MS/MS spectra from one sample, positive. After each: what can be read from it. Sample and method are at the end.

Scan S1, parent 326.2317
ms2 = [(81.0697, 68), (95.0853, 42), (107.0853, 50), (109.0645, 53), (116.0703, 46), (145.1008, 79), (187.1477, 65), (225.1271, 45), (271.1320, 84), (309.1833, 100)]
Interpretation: Ion formula probably C18H32NO4+. Observed at 310 s.
Peak formulas, by exact mass: 145.1008: C11H13+ (loss of C7H19NO4) | 109.0645: C7H9O+ | 107.0853: C8H11+ | 95.0853: C7H11+ | 81.0697: C6H9+

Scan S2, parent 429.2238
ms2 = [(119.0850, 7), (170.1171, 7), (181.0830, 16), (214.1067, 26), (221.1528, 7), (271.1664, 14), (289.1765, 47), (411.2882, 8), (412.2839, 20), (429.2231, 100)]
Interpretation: C23H34NaO6+; most likely C23H34O6 as [M+Na]+. No structure assigned. Observed at 310 s.
Peak formulas, by exact mass: 429.2231: C23H34NaO6+ precursor | 289.1765: C16H26NaO3+ (loss of C7H8O3) | 271.1664: C16H24NaO2+ (loss of C7H10O4) | 221.1528: C14H21O2+ | 181.0830: C8H14NaO3+ | 119.0850: C9H11+

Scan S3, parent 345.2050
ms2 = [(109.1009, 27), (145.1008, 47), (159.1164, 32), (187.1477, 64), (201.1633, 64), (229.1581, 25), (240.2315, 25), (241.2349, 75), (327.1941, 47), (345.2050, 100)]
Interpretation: Ion formula C21H29O4+; adduct and structure open. Observed at 311 s.
Peak formulas, by exact mass: 345.2050: C21H29O4+ precursor | 327.1941: C21H27O3+ (loss of H2O) | 229.1581: C16H21O+ (loss of C5H8O3) | 201.1633: C15H21+ (loss of C6H8O4) | 187.1477: C14H19+ (loss of C7H10O4) | 159.1164: C12H15+ (loss of C9H14O4) | 145.1008: C11H13+ | 109.1009: C8H13+

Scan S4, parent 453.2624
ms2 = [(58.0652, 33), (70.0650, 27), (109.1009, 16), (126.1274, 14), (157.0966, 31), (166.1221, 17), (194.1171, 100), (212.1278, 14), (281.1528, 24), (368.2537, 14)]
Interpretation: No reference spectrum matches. Formula: undetermined. By mass alone: 166.1221 C10H16NO+, 157.0966 C7H13N2O2+, 126.1274 C8H16N+, 109.1009 C8H13+, 70.0650 C4H8N+, 58.0652 C3H8N+. Observed at 311 s.

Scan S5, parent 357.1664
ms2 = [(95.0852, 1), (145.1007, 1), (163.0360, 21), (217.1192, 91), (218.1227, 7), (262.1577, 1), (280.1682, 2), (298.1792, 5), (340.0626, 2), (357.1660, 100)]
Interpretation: C19H26NaO5+; most likely C19H26O5 as [M+Na]+. No structure assigned. Observed at 311 s.
Peak formulas, by exact mass: 357.1660: C19H26NaO5+ precursor | 217.1192: C12H18NaO2+ (loss of C7H8O3) | 163.0360: C7H8NaO3+ (loss of C12H18O2)

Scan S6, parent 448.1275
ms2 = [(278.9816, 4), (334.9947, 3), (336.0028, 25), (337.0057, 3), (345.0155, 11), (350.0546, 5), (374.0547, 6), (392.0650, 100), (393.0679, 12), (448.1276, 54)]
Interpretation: Likely metal adduct ion. Observed at 312 s.

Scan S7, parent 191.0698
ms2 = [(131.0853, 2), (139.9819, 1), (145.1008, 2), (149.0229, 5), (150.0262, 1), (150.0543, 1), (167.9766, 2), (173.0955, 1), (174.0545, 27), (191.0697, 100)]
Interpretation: Reads as calcium adduct ion (CaC5H15N2O3+). Observed at 314 s.

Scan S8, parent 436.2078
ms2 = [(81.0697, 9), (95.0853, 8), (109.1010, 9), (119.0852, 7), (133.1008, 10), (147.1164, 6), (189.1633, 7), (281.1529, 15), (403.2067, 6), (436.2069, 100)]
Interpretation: Ion formula probably C24H31NNaO5+. This ion alone may not settle the call. Observed at 314 s.
Peak formulas, by exact mass: 436.2069: C24H31NNaO5+ precursor | 281.1529: C19H21O2+ (loss of C5H10NNaO3) | 189.1633: C14H21+ | 147.1164: C11H15+ | 133.1008: C10H13+ | 119.0852: C9H11+ | 109.1010: C8H13+ | 95.0853: C7H11+ | 81.0697: C6H9+

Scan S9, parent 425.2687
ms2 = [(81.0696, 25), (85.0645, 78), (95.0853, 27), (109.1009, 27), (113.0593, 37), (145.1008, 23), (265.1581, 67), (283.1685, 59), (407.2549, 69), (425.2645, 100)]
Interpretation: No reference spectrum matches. Formula: undetermined. By mass alone: 145.1008 C11H13+, 113.0593 C6H9O2+, 109.1009 C8H13+, 95.0853 C7H11+, 85.0645 C5H9O+, 81.0696 C6H9+. Observed at 314 s.

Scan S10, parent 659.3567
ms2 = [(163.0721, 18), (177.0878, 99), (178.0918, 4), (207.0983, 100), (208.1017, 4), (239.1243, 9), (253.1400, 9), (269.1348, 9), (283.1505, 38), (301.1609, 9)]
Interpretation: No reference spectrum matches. Formula candidates: C35H56NaO8S+, score 0.17. Observed at 318 s.

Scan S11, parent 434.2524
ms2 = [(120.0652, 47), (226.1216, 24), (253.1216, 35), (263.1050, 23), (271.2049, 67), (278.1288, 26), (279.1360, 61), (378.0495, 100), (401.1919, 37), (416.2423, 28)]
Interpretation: Ion formula probably C24H36NO6+. This scan alone may not settle the call. Observed at 319 s.

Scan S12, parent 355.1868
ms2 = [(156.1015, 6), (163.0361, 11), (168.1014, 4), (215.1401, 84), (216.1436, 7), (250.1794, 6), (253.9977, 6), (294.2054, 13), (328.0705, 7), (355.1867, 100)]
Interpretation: C20H28NaO4+; most likely C20H28O4 as [M+Na]+. No structure assigned. This scan alone may not settle the call. Observed at 319 s.
Peak formulas, by exact mass: 355.1867: C20H28NaO4+ precursor | 215.1401: C13H20NaO+ (loss of C7H8O3) | 163.0361: C7H8NaO3+ (loss of C13H20O)

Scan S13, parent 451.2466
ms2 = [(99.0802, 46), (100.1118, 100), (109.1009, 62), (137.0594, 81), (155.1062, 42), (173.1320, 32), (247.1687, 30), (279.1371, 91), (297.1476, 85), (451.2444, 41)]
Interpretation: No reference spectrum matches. Formula: undetermined. By mass alone: 173.1320 C13H17+, 155.1062 C9H15O2+, 137.0594 C8H9O2+, 109.1009 C8H13+, 100.1118 C6H14N+, 99.0802 C6H11O+. Observed at 319 s.

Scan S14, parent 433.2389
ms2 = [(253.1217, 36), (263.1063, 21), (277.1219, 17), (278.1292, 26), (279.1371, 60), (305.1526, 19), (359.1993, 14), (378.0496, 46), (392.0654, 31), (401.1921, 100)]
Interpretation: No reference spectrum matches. Formula: undetermined. Observed at 320 s.

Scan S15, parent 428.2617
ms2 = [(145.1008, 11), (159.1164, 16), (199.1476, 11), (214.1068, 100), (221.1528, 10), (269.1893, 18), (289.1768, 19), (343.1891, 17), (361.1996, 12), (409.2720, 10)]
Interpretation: Ion formula probably C22H38NO7+. This scan alone may not settle the call. Observed at 321 s.
Peak formulas, by exact mass: 361.1996: C21H29O5+ (loss of CH9NO2) | 343.1891: C21H27O4+ (loss of CH11NO3) | 269.1893: C19H25O+ (loss of C3H13NO6) | 221.1528: C14H21O2+ | 214.1068: C10H16NO4+ | 199.1476: C15H19+ | 159.1164: C12H15+ | 145.1008: C11H13+

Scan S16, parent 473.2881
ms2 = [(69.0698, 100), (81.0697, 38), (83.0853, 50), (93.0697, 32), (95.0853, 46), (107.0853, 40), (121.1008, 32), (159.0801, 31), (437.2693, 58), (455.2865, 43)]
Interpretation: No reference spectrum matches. Formula: undetermined. By mass alone: 121.1008 C9H13+, 107.0853 C8H11+, 95.0853 C7H11+, 93.0697 C7H9+, 83.0853 C6H11+, 81.0697 C6H9+, 69.0698 C5H9+. Observed at 321 s.

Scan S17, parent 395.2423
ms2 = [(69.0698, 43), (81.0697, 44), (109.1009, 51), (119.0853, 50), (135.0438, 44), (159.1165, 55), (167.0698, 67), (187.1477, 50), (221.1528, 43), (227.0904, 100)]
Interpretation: C22H35O6+; most likely C22H34O6 as [M+H]+. No structure assigned. This scan alone may not settle the call. Observed at 323 s.
Peak formulas, by exact mass: 227.0904: C11H15O5+ (loss of C11H20O) | 221.1528: C14H21O2+ (loss of C8H14O4) | 187.1477: C14H19+ | 167.0698: C9H11O3+ | 159.1165: C12H15+ | 135.0438: C8H7O2+ | 119.0853: C9H11+ | 109.1009: C8H13+ | 81.0697: C6H9+ | 69.0698: C5H9+

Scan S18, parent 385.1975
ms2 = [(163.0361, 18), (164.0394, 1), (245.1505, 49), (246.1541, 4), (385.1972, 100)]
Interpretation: C21H30NaO5+; most likely C21H30O5 as [M+Na]+. No structure assigned. Observed at 323 s.
Peak formulas, by exact mass: 385.1972: C21H30NaO5+ precursor | 245.1505: C14H22NaO2+ (loss of C7H8O3) | 163.0361: C7H8NaO3+
Possible structures for C21H30O5 [M+Na]+ (probability): Talarolutin A, CC1CC(=O)C2=C(O1)OC1(C)CCC3C(C)(C)C(O)CC(=O)C3(C)C1C2 (0.06) | CC1CC(=O)C2=C(O1)OC1(C)CCC3(O)C(C)(C)CCC(=O)C3(C)C1C2 (0.04) | none of these (0.90)

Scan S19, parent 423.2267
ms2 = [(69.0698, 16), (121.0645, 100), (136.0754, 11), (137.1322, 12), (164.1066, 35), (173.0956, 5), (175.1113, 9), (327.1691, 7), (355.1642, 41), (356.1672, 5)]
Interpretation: [M+H]+ of C25H30N2O4; probably Alternarizine B, COc1ccc(CC2C(=O)NC(Cc3ccc(OCC=C(C)C)cc3)C(=O)N2C)cc1 or a near isomer. Class: Carboxylic acids and derivatives. Observed at 323 s.
Peak formulas, by exact mass: 355.1642: C20H23N2O4+ (loss of C5H8) | 327.1691: C19H23N2O3+ (loss of C6H8O) | 175.1113: C12H15O+ | 173.0956: C12H13O+ | 164.1066: C10H14NO+ | 137.1322: C10H17+ | 136.0754: C8H10NO+ | 121.0645: C8H9O+ | 69.0698: C5H9+
Possible structures for C25H30N2O4 [M+H]+ (probability): Alternarizine B, COc1ccc(CC2C(=O)NC(Cc3ccc(OCC=C(C)C)cc3)C(=O)N2C)cc1 (0.73) | none of these (0.27)

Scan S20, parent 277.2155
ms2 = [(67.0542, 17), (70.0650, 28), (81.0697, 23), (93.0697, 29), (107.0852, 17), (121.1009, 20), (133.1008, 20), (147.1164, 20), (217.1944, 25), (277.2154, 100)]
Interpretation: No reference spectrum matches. Formula: undetermined. Neutral losses: C2H4O2 to 217.1944. By mass alone: 147.1164 C11H15+, 133.1008 C10H13+, 121.1009 C9H13+, 107.0852 C8H11+, 93.0697 C7H9+, 81.0697 C6H9+, 70.0650 C4H8N+, 67.0542 C5H7+. Observed at 324 s.

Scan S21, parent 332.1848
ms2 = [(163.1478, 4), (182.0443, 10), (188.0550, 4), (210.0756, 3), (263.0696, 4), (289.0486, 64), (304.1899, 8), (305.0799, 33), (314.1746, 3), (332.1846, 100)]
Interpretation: Ion formula C19H26NO4+; adduct and structure open. Observed at 324 s.

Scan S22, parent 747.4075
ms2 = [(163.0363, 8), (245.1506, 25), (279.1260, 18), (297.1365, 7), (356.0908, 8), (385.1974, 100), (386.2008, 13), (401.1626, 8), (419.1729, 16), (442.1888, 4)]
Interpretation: C42H60NaO10+; most likely C21H30O5 as [2M+Na]+. No structure assigned. This ion alone may not settle the call. Observed at 325 s.
Peak formulas, by exact mass: 385.1974: C21H30NaO5+ | 245.1506: C14H22NaO2+ | 163.0363: C7H8NaO3+

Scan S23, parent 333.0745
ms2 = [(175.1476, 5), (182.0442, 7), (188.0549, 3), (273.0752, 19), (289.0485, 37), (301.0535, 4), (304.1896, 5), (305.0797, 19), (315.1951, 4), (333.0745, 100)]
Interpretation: C20H13O5+; most likely C20H12O5 as [M+H]+. No structure assigned. This scan alone may not settle the call. Observed at 325 s.
Peak formulas, by exact mass: 333.0745: C20H13O5+ precursor | 305.0797: C19H13O4+ (loss of CO)

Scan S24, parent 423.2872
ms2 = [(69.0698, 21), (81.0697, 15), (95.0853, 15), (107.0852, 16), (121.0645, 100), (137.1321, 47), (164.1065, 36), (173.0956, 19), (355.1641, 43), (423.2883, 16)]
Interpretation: Ion formula C28H39O3+; adduct and structure open. This scan alone may not settle the call. Observed at 326 s.
Peak formulas, by exact mass: 423.2883: C28H39O3+ precursor | 173.0956: C12H13O+ | 137.1321: C10H17+ | 121.0645: C8H9O+ | 107.0852: C8H11+ | 95.0853: C7H11+ | 81.0697: C6H9+ | 69.0698: C5H9+

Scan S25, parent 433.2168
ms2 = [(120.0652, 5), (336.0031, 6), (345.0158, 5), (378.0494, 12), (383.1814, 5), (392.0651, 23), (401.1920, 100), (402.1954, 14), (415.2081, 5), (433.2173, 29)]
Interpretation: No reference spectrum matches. Formula candidates: C19H33N2O9+, score 0.44. By mass alone: 120.0652 C4H10NO3+. Observed at 327 s.

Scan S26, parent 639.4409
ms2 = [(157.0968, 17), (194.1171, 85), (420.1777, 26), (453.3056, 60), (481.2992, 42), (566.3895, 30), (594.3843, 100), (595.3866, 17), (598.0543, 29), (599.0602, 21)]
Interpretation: Ion formula probably C32H59N6O7+. Observed at 327 s.
Peak formulas, by exact mass: 594.3843: C30H52N5O7+ (loss of C2H7N) | 566.3895: C29H52N5O6+ (loss of C3H7NO) | 481.2992: C24H41N4O6+ (loss of C8H18N2O) | 453.3056: C23H41N4O5+ (loss of C9H18N2O2) | 194.1171: C11H16NO2+ | 157.0968: C7H13N2O2+

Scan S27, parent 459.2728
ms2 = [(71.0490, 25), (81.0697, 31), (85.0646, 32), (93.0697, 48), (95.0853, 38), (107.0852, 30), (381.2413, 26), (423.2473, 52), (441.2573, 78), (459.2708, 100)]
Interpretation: Ion formula C27H39O6+; adduct and structure open. Observed at 327 s.
Peak formulas, by exact mass: 459.2708: C27H39O6+ precursor | 381.2413: C25H33O3+ (loss of C2H6O3) | 107.0852: C8H11+ | 95.0853: C7H11+ | 93.0697: C7H9+ | 85.0646: C5H9O+ | 81.0697: C6H9+ | 71.0490: C4H7O+

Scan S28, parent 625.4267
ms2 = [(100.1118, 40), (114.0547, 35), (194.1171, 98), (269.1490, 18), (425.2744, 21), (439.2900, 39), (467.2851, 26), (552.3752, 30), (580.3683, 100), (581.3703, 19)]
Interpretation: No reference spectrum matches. Formula: undetermined. Neutral losses: C2H7N to 580.3683. By mass alone: 114.0547 C5H8NO2+, 100.1118 C6H14N+. Observed at 328 s.

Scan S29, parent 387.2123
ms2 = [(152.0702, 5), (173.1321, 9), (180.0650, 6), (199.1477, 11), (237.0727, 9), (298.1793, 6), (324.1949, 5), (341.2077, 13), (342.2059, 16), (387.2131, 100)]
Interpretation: C21H32NaO5+; most likely C21H32O5 as [M+Na]+. No structure assigned. Observed at 328 s.
Peak formulas, by exact mass: 387.2131: C21H32NaO5+ precursor | 341.2077: C20H30NaO3+ (loss of CH2O2) | 237.0727: C10H14NaO5+ (loss of C11H18) | 199.1477: C15H19+ (loss of C6H13NaO5) | 173.1321: C13H17+

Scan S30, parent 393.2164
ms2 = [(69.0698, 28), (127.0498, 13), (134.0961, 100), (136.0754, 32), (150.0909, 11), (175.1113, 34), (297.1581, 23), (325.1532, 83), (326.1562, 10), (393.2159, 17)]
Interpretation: [M+H]+ of C24H28N2O3; probably Alternarizine A, CC(C)=CCOc1ccc(CC2NC(=O)C(Cc3ccccc3)N(C)C2=O)cc1 or a near isomer. Class: Carboxylic acids and derivatives. Observed at 329 s.
Peak formulas, by exact mass: 393.2159: C24H29N2O3+ precursor | 325.1532: C19H21N2O3+ (loss of C5H8) | 297.1581: C18H21N2O2+ (loss of C6H8O) | 175.1113: C12H15O+ | 150.0909: C9H12NO+ | 136.0754: C8H10NO+ | 134.0961: C9H12N+ | 127.0498: C5H7N2O2+ | 69.0698: C5H9+
Possible structures for C24H28N2O3 [M+H]+ (probability): Alternarizine A, CC(C)=CCOc1ccc(CC2NC(=O)C(Cc3ccccc3)N(C)C2=O)cc1 (0.71) | none of these (0.29)

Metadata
Species: Alternaria
Instrument: Q Exactive
Study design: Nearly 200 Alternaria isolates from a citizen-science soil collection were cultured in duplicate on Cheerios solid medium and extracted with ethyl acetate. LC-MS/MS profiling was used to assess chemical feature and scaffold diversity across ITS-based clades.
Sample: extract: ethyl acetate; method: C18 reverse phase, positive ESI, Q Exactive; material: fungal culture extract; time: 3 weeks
Dataset: Chemical and Genetic Fungal Diversity
